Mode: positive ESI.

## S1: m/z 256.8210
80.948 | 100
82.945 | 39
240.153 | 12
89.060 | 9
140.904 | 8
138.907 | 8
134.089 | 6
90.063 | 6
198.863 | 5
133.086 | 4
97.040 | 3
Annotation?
Likely inorganic or metal-containing ion. RT 0.8 min.

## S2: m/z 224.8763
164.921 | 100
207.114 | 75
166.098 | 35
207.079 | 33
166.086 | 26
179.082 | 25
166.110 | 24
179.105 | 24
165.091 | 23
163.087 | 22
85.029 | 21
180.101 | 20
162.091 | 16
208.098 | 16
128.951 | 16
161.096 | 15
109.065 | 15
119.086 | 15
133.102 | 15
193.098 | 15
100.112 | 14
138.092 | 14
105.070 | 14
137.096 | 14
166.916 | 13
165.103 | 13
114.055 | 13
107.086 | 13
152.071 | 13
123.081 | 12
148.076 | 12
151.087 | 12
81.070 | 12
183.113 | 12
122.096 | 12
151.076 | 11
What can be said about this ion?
No formula scored well. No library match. RT 0.8 min.

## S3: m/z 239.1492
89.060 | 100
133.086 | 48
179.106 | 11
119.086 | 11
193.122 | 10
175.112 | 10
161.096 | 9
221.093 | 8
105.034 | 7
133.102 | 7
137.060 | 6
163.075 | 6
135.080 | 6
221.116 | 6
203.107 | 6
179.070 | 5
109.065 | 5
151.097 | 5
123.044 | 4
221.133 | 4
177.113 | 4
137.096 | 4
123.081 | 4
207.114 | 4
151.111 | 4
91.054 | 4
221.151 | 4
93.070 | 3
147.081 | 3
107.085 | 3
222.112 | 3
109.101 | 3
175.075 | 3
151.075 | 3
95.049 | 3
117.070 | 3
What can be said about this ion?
Ion C10H23O6+, likely [M+H]+ of C10H22O6; structure open. RT 0.8 min.
Ranked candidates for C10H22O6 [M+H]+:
- pentaethylene glycol, OCCOCCOCCOCCOCCO: 0.31
- something else: 0.69
Peak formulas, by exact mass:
- 89.060: C4H9O2+ (loss of C6H14O4)
- 105.034: C7H5O+ (loss of C3H18O5)
- 109.065: C7H9O+ (loss of C3H14O5)
- 119.086: C9H11+ (loss of CH12O6)
- 123.044: C7H7O2+ (loss of C3H16O4)
- 133.086: C6H13O3+ (loss of C4H10O3)
- 135.080: C9H11O+ (loss of CH12O5)
- 137.060: C8H9O2+ (loss of C2H14O4)
- 151.097: C6H15O4+ (loss of C4H8O2)

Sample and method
Source given for the study: Ocean Environmental Samples
Acquired on: Q Exactive
Study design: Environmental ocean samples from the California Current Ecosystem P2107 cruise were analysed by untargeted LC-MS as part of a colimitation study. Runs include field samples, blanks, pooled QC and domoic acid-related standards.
Sample: method: Q Exactive
Dataset: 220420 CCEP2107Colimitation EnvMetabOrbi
